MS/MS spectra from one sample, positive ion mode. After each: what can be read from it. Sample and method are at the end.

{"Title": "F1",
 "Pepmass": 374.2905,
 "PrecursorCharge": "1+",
 "peaks": [[85.065, 14, "C5H9O+"], [93.070, 9, "C7H9+"], [99.044, 15, "C5H7O2+"], [105.070, 16, "C8H9+"], [107.086, 26, "C8H11+"], [109.101, 12, "C8H13+"], [123.081, 15], [125.096, 25], [127.075, 10, "C7H11O2+"], [127.112, 27, "C8H15O+"], [133.101, 10, "C10H13+"], [151.112, 10, "C10H15O+"], [155.106, 29, "C9H15O2+"], [165.127, 10, "C11H17O+"], [169.122, 13, "C10H17O2+"], [175.148, 21, "C13H19+"], [189.127, 17, "C13H17O+"], [193.159, 58, "C13H21O+"], [194.162, 11], [211.169, 92, "C13H23O2+"], [212.172, 15], [257.190, 9, "C18H25O+"], [275.200, 26, "C18H27O2+ (loss of C2H13NO3)"], [293.211, 75, "C18H29O3+ (loss of C2H11NO2)"], [294.214, 20], [311.221, 100, "C18H31O4+ (loss of C2H9NO)"], [312.225, 24], [374.290, 19, "precursor"]]}
Interpretation: Best ion formula, uncertain: C20H40NO5+. The call may need more than this one scan. Estimated probability 0.60. RT 3.4 min.

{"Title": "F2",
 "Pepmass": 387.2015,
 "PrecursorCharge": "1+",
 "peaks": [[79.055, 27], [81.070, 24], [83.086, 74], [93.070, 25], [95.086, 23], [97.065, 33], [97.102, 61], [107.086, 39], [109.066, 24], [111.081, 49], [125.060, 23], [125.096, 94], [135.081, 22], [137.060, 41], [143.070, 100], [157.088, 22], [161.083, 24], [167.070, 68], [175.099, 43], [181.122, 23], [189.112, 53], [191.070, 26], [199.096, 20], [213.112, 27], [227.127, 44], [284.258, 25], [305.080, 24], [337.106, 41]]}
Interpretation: Tentative formulas, best first: C19H31O8+ (83% of fragment height). Under C19H31O8+: peaks explained: 227.127 C12H19O4+, 213.112 C11H17O4+, 199.096 C10H15O4+, 191.070 C11H11O3+, 189.112 C9H17O4+, 181.122 C11H17O2+, 167.070 C9H11O3+, 143.070 C7H11O3+, 137.060 C8H9O2+, 135.081 C9H11O+, 125.060 C7H9O2+, 111.081 C7H11O+, 107.086 C8H11+, 97.102 C7H13+, 97.065 C6H9O+, 95.086 C7H11+, 93.070 C7H9+, 83.086 C6H11+, 81.070 C6H9+, 79.055 C6H7+. RT 3.6 min.

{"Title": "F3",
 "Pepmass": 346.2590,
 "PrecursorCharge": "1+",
 "peaks": [[85.065, 9, "C5H9O+"], [93.070, 12, "C7H9+"], [99.044, 20, "C5H7O2+"], [107.086, 18, "C8H11+"], [109.101, 15, "C8H13+"], [123.081, 22], [125.096, 100], [127.075, 11, "C7H11O2+"], [127.112, 35, "C8H15O+"], [133.101, 11, "C10H13+"], [141.091, 10, "C8H13O2+"], [149.096, 12, "C10H13O+"], [151.112, 16, "C10H15O+"], [155.106, 45, "C9H15O2+"], [165.127, 14, "C11H17O+"], [169.122, 16, "C10H17O2+"], [175.148, 11, "C13H19+"], [181.122, 12, "C11H17O2+"], [189.127, 21, "C13H17O+"], [193.159, 21], [207.138, 10], [211.169, 26, "C13H23O2+"], [257.190, 11, "C18H25O+ (loss of H11NO4)"], [275.200, 36, "C18H27O2+ (loss of H9NO3)"], [293.211, 62, "C18H29O3+ (loss of 2 H2O + NH3)"], [294.214, 16], [311.221, 88, "C18H31O4+ (loss of H2O + NH3)"], [312.224, 23]]}
Interpretation: Likely formula C18H32O5 ([M+NH4]+, ion C18H36NO5+). Estimated probability 0.90. RT 3.5 min.

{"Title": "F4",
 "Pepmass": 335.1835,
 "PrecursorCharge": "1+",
 "peaks": [[81.070, 4, "C6H9+"], [85.065, 4, "C5H9O+"], [93.070, 5, "C7H9+"], [95.050, 4, "C6H7O+"], [95.086, 4, "C7H11+"], [97.065, 2, "C6H9O+"], [99.044, 4, "C5H7O2+"], [105.070, 3, "C8H9+"], [107.086, 5, "C8H11+"], [109.065, 5, "C7H9O+"], [109.102, 3, "C8H13+"], [111.081, 4, "C7H11O+"], [119.086, 4, "C9H11+"], [121.101, 4, "C9H13+"], [123.081, 5], [125.096, 9], [127.075, 3, "C7H11O2+"], [133.101, 4, "C10H13+"], [135.080, 3, "C9H11O+"], [145.103, 3], [147.117, 2, "C11H15+"], [149.096, 4, "C10H13O+"], [151.112, 4, "C10H15O+"], [153.093, 3], [161.096, 3, "C11H13O+"], [179.107, 2, "C11H15O2+"], [317.216, 3], [335.182, 100, "precursor"]]}
Interpretation: Best ion formula, uncertain: C17H28NaO5+. Another ion of the same compound would help confirm this. Estimated probability 0.56. RT 3.4 min.

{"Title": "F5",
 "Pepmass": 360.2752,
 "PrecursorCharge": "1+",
 "peaks": [[81.070, 12, "C6H9+"], [85.065, 14, "C5H9O+"], [91.055, 12, "C7H7+"], [93.070, 20, "C7H9+"], [95.049, 9, "C6H7O+"], [95.086, 16, "C7H11+"], [97.065, 11, "C6H9O+"], [99.044, 23, "C5H7O2+"], [107.086, 18, "C8H11+"], [109.065, 15, "C7H9O+"], [109.101, 11, "C8H13+"], [111.081, 10, "C7H11O+"], [119.086, 10, "C9H11+"], [123.081, 21], [125.096, 23], [127.075, 11, "C7H11O2+"], [133.101, 21, "C10H13+"], [135.080, 13, "C9H11O+"], [147.117, 11, "C11H15+"], [149.096, 12, "C10H13O+"], [151.112, 26, "C10H15O+"], [153.091, 11, "C9H13O2+"], [167.073, 17], [169.122, 27, "C10H17O2+"], [175.111, 14, "C12H15O+"], [233.153, 24], [251.164, 100], [252.167, 19]]}
Interpretation: Best ion formula, uncertain: C19H38NO5+. The call may need more than this one scan. Estimated probability 0.51. RT 3.5 min.

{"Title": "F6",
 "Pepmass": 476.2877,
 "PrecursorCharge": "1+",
 "peaks": [[83.050, 16], [85.065, 11, "C5H9O+"], [89.060, 11, "C4H9O2+"], [93.070, 13, "C7H9+"], [95.050, 12, "C6H7O+"], [95.086, 11, "C7H11+"], [99.044, 22, "C5H7O2+"], [99.081, 10, "C6H11O+"], [107.086, 19, "C8H11+"], [109.065, 15, "C7H9O+"], [111.081, 10, "C7H11O+"], [121.101, 12, "C9H13+"], [123.081, 15], [125.096, 33], [135.081, 11, "C9H11O+"], [149.098, 11], [153.091, 12, "C9H13O2+"], [167.107, 11, "C10H15O2+"], [189.115, 16, "C12H15NO+•"], [196.133, 69, "C11H18NO2+"], [197.139, 11], [214.144, 100, "C11H20NO3+"], [215.150, 15], [227.127, 14, "C12H19O4+"], [245.142, 23, "C15H19NO2+•"], [288.180, 15, "C14H26NO5+"], [297.148, 33], [458.275, 27, "C23H40NO8+ (loss of H2O)"]]}
Interpretation: Likely formula C23H41NO9 ([M+H]+, ion C23H42NO9+). Estimated probability 0.78. RT 3.5 min.
Possible structures for C23H41NO9 [M+H]+ (probability): O=C(O)CCCCCCCC(=O)OCC(O)COC(=O)CCCCCCCC(=O)NCCO (in silico) (14%) | other (86%)

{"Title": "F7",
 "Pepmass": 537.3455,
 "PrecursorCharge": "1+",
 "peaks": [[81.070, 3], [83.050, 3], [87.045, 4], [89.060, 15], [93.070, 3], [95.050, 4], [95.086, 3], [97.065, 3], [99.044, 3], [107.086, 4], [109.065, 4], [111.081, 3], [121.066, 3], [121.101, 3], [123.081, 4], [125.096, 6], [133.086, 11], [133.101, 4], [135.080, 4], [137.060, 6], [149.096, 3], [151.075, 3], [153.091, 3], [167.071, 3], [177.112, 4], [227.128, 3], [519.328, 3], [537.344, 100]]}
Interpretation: By mass alone: 133.101 C10H13+, 133.086 C6H13O3+, 121.101 C9H13+, 111.081 C7H11O+, 109.065 C7H9O+, 107.086 C8H11+, 99.044 C5H7O2+, 97.065 C6H9O+, 95.086 C7H11+, 95.050 C6H7O+, 93.070 C7H9+, 89.060 C4H9O2+, 87.045 C4H7O2+, 83.050 C5H7O+, 81.070 C6H9+. Tentative formulas, best first: C27H53O8S+ (96% of fragment height). RT 3.6 min.

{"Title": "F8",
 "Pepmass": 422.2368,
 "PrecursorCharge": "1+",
 "peaks": [[83.086, 44, "C6H11+"], [95.086, 11, "C7H11+"], [97.065, 12, "C6H9O+"], [97.102, 20, "C7H13+"], [107.086, 15, "C8H11+"], [111.081, 38, "C7H11O+"], [123.042, 16], [125.060, 14, "C7H9O2+"], [125.096, 48], [135.080, 11, "C9H11O+"], [143.070, 45, "C7H11O3+"], [153.091, 11, "C9H13O2+"], [157.086, 25, "C8H13O3+"], [161.082, 15, "C7H13O4+"], [175.096, 61, "C8H15O4+"], [189.112, 48, "C9H17O4+"], [199.096, 21, "C10H15O4+"], [213.112, 100, "C11H17O4+"], [214.116, 13], [217.107, 58, "C10H17O5+"], [227.128, 85, "C12H19O4+"], [228.131, 14], [231.122, 97, "C11H19O5+"], [245.138, 85, "C12H21O5+"], [246.141, 12], [369.190, 18, "C19H29O7+ (loss of 2 H2O + NH3)"], [387.201, 81, "C19H31O8+ (loss of H2O + NH3)"], [388.205, 23]]}
Interpretation: Best ion formula, uncertain: C19H36NO9+. RT 3.5 min.

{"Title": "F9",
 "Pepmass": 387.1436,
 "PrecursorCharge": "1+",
 "peaks": [[83.050, 59, "C5H7O+"], [83.086, 85, "C6H11+"], [93.070, 42, "C7H9+"], [95.050, 40, "C6H7O+"], [95.086, 46, "C7H11+"], [97.065, 48, "C6H9O+"], [99.044, 69, "C5H7O2+"], [107.086, 63, "C8H11+"], [109.065, 45, "C7H9O+"], [111.081, 72, "C7H11O+"], [123.081, 60], [125.096, 75], [135.082, 44], [137.060, 83, "C8H9O2+"], [149.096, 39, "C10H13O+"], [163.112, 53, "C11H15O+"], [165.093, 43], [167.070, 100, "C9H11O3+"], [175.099, 53], [191.070, 54, "C11H11O3+"], [213.115, 39], [284.258, 60], [305.080, 55, "C19H13O4+ (loss of C2H10O3)"], [319.096, 43, "C20H15O4+ (loss of CH8O3)"], [333.248, 41], [335.227, 53], [337.107, 71, "C20H17O5+ (loss of CH6O2)"], [387.149, 47]]}
Interpretation: Best ion formula, uncertain: C21H23O7+. Estimated probability 0.60. RT 3.5 min.

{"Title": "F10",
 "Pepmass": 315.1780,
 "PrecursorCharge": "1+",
 "peaks": [[81.070, 18, "C6H9+"], [85.065, 13, "C5H9O+"], [93.070, 17, "C7H9+"], [95.050, 22, "C6H7O+"], [95.086, 21, "C7H11+"], [97.065, 20, "C6H9O+"], [99.045, 35, "C5H7O2+"], [99.081, 12, "C6H11O+"], [105.034, 11, "C7H5O+"], [107.050, 13, "C7H7O+"], [107.086, 15, "C8H11+"], [109.065, 20, "C7H9O+"], [109.103, 19], [111.082, 14], [119.086, 12, "C9H11+"], [121.103, 12], [123.081, 14], [125.060, 14, "C7H9O2+"], [125.098, 18], [137.096, 13, "C9H13O+"], [149.060, 59, "C9H9O2+"], [155.107, 14, "C9H15O2+"], [254.211, 20], [263.164, 18], [272.211, 17], [281.179, 21], [283.096, 19], [315.178, 100, "precursor"]]}
Interpretation: Tentatively Octyl beta-D-glucopyranoside, CCCCCCCCOC1OC(CO)C(O)C(O)C1O or a related isomer (C14H28O6, [M+Na]+). Another ion of the same compound would help confirm this. Estimated probability 0.58. RT 3.5 min.

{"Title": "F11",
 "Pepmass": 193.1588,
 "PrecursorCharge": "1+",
 "peaks": [[79.055, 3], [81.070, 6, "C6H9+"], [91.055, 4], [93.070, 16, "C7H9+"], [95.086, 6, "C7H11+ (loss of C6H10O)"], [105.070, 9, "C8H9+ (loss of C5H12O)"], [107.086, 23, "C8H11+ (loss of C5H10O)"], [108.089, 2], [109.065, 2], [109.101, 3], [111.081, 2], [119.086, 17, "C9H11+ (loss of C4H10O)"], [121.101, 3], [123.081, 3], [123.117, 5, "C9H15+ (loss of C4H6O)"], [133.065, 4], [133.101, 34, "C10H13+ (loss of C3H8O)"], [134.105, 4], [135.044, 3], [135.082, 2], [135.117, 100, "C10H15+ (loss of C3H6O)"], [136.120, 14], [137.096, 6, "C9H13O+ (loss of C4H8)"], [147.117, 5, "C11H15+ (loss of C2H6O)"], [161.059, 7], [175.148, 43, "C13H19+ (loss of H2O)"], [176.151, 8], [193.158, 21, "precursor"]]}
Interpretation: Likely formula C13H20O ([M+H]+, ion C13H21O+). Estimated probability 0.80. RT 3.5 min.
Possible structures for C13H20O [M+H]+ (probability): Ionone, CC(=O)C=CC1C(C)=CCCC1(C)C (10%) | 1-(3-methyl-6-prop-1-en-2-ylcyclohex-2-en-1-yl)propan-2-one, C=C(C)C1CCC(C)=CC1CC(C)=O (5%) | pseudoionone, CC(=O)C=CC=C(C)CCC=C(C)C (4%) | other (81%)

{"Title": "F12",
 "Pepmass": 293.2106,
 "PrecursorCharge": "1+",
 "peaks": [[81.070, 25, "C6H9+"], [93.070, 35, "C7H9+"], [95.086, 44, "C7H11+"], [99.044, 30, "C5H7O2+"], [99.081, 44, "C6H11O+"], [105.070, 27, "C8H9+"], [107.086, 40, "C8H11+"], [109.065, 31, "C7H9O+"], [119.086, 33, "C9H11+"], [121.101, 28, "C9H13+"], [123.081, 47], [125.060, 31, "C7H9O2+"], [127.112, 43, "C8H15O+"], [131.049, 55, "C9H7O+"], [132.057, 36, "C9H8O+•"], [133.101, 27, "C10H13+"], [145.101, 26, "C11H13+"], [147.117, 24, "C11H15+"], [149.096, 30, "C10H13O+"], [151.112, 24, "C10H15O+"], [155.107, 27, "C9H15O2+"], [163.112, 24, "C11H15O+"], [209.117, 100, "C12H17O3+ (loss of C6H12)"], [211.075, 51], [221.081, 29], [237.091, 37], [253.126, 47], [277.184, 25]]}
Interpretation: Likely formula C18H28O3 ([M+H]+, ion C18H29O3+). Estimated probability 0.71. RT 3.6 min.

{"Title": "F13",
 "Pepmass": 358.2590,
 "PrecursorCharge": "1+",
 "peaks": [[81.070, 12, "C6H9+"], [93.070, 11, "C7H9+"], [95.050, 17, "C6H7O+"], [95.086, 13, "C7H11+"], [99.044, 19, "C5H7O2+"], [107.086, 17, "C8H11+"], [109.065, 13, "C7H9O+"], [119.086, 11, "C9H11+"], [123.081, 14], [125.060, 12, "C7H9O2+"], [125.096, 15], [127.075, 11, "C7H11O2+"], [127.112, 16, "C8H15O+"], [133.101, 11, "C10H13+"], [135.080, 12, "C9H11O+"], [137.060, 12, "C8H9O2+"], [153.091, 15, "C9H13O2+"], [155.106, 16, "C9H15O2+"], [163.112, 11, "C11H15O+"], [209.117, 100], [210.121, 13], [219.138, 37], [247.133, 12], [265.143, 11], [277.180, 16, "C17H25O3+ (loss of C2H11NO2)"], [295.190, 85, "C17H27O4+ (loss of C2H9NO)"], [296.193, 18], [358.259, 16, "precursor"]]}
Interpretation: Best ion formula, uncertain: C19H36NO5+. This scan alone may not settle the call. Estimated probability 0.74. RT 3.5 min.

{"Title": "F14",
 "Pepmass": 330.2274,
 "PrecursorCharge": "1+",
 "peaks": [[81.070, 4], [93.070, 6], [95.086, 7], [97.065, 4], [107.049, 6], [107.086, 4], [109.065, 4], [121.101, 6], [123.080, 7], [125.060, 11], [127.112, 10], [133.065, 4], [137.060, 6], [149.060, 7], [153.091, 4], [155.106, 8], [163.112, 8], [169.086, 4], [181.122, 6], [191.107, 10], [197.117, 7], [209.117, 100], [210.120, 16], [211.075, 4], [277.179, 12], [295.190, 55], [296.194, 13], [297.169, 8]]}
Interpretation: Likely formula C17H28O5 ([M+NH4]+, ion C17H32NO5+). Some main peaks are unassigned, so the spectrum may be mixed. RT 3.4 min.

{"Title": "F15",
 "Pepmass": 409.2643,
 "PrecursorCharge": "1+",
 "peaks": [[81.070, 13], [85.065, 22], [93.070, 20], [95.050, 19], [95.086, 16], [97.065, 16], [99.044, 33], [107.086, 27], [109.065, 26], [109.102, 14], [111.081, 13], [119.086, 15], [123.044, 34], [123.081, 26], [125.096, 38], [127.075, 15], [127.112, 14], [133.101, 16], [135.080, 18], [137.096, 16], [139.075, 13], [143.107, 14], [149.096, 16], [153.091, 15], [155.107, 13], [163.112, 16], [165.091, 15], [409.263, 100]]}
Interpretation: By mass alone: 163.112 C11H15O+, 155.107 C9H15O2+, 149.096 C10H13O+, 143.107 C8H15O2+, 137.096 C9H13O+, 135.080 C9H11O+, 133.101 C10H13+, 127.112 C8H15O+, 127.075 C7H11O2+, 123.044 C7H7O2+, 119.086 C9H11+, 111.081 C7H11O+, 109.102 C8H13+, 109.065 C7H9O+, 107.086 C8H11+, 99.044 C5H7O2+, 97.065 C6H9O+, 95.086 C7H11+, 95.050 C6H7O+, 93.070 C7H9+, 85.065 C5H9O+, 81.070 C6H9+. RT 3.5 min.

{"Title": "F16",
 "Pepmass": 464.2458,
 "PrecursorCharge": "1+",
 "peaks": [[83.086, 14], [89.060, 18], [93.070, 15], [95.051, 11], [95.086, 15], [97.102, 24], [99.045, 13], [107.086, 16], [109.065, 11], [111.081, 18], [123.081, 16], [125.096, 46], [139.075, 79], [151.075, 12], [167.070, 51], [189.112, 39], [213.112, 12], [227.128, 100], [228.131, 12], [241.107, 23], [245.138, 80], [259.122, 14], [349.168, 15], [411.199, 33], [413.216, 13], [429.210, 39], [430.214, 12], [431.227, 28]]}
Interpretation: Precursor loses H2O + NH3 to 429.210. By mass alone: 111.081 C7H11O+, 109.065 C7H9O+, 107.086 C8H11+, 99.045 C5H7O2+, 97.102 C7H13+, 95.086 C7H11+, 93.070 C7H9+, 89.060 C4H9O2+, 83.086 C6H11+. Tentative formulas, best first: C25H38NO5S+ (93% of fragment height). RT 3.5 min.

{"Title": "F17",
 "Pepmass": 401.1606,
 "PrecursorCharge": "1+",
 "peaks": [[93.070, 18, "C7H9+"], [95.050, 20, "C6H7O+"], [95.086, 22, "C7H11+"], [99.044, 45, "C5H7O2+"], [107.049, 24, "C7H7O+"], [107.086, 22, "C8H11+"], [109.065, 18, "C7H9O+"], [111.081, 22, "C7H11O+"], [123.044, 19, "C7H7O2+"], [123.081, 27], [125.096, 24], [165.091, 36, "C10H13O2+"], [167.070, 96, "C9H11O3+"], [167.109, 20], [183.102, 29, "C10H15O3+"], [205.086, 26, "C12H13O3+"], [217.086, 50, "C13H13O3+"], [267.159, 20], [315.086, 72, "C17H15O6+ (loss of C5H10O)"], [316.090, 18], [323.127, 19, "C20H19O4+ (loss of C2H6O3)"], [330.110, 100, "C18H18O6+•"], [331.114, 37], [331.190, 34], [349.201, 92], [351.122, 27, "C21H19O5+ (loss of CH6O2)"], [383.149, 55, "C22H23O6+ (loss of H2O)"], [384.153, 17]]}
Interpretation: Best ion formula, uncertain: C22H25O7+. Estimated probability 0.57. RT 3.4 min.

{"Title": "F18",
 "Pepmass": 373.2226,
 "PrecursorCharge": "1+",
 "peaks": [[79.055, 17, "C6H7+"], [81.070, 16, "C6H9+"], [83.086, 90, "C6H11+"], [93.070, 18, "C7H9+"], [95.050, 9, "C6H7O+"], [95.086, 11, "C7H11+"], [97.102, 52, "C7H13+"], [99.045, 15, "C5H7O2+"], [107.086, 28, "C8H11+"], [109.065, 10, "C7H9O+"], [111.081, 49, "C7H11O+"], [123.081, 10], [125.096, 65], [129.091, 21, "C7H13O2+"], [137.060, 9, "C8H9O2+"], [139.075, 13, "C8H11O2+"], [143.106, 13, "C8H15O2+"], [151.039, 10, "C8H7O3+"], [153.091, 12, "C9H13O2+"], [157.086, 19, "C8H13O3+"], [175.096, 57, "C8H15O4+"], [189.112, 32, "C9H17O4+"], [198.185, 100], [213.111, 10, "C11H17O4+"], [221.117, 9], [242.211, 9], [245.138, 23, "C12H21O5+"], [373.223, 57, "precursor"]]}
Interpretation: Ion formula C19H33O7+; adduct and structure open. Another ion of the same compound would help confirm this. Estimated probability 0.95. RT 3.6 min.

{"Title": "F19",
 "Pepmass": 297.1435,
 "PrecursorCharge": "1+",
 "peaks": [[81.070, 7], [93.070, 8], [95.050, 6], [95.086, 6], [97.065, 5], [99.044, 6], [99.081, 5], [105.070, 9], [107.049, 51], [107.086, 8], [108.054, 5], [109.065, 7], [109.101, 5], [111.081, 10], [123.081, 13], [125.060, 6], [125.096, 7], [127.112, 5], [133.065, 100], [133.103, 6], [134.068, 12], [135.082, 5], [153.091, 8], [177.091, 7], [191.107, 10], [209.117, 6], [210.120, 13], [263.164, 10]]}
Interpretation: By mass alone: 127.112 C8H15O+, 125.060 C7H9O2+, 111.081 C7H11O+, 109.065 C7H9O+, 107.086 C8H11+, 107.049 C7H7O+, 105.070 C8H9+, 99.044 C5H7O2+, 95.086 C7H11+, 95.050 C6H7O+, 93.070 C7H9+, 81.070 C6H9+. Tentative formulas, best first: C14H21N2O5+ (96% of fragment height). RT 3.4 min.

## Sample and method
Source given for the study: environmental samples
Instrument: Q-Exactive
Preparation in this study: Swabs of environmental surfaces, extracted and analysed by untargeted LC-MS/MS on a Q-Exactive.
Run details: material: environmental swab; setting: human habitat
Study: MS Human Habitat Group 2
MassIVE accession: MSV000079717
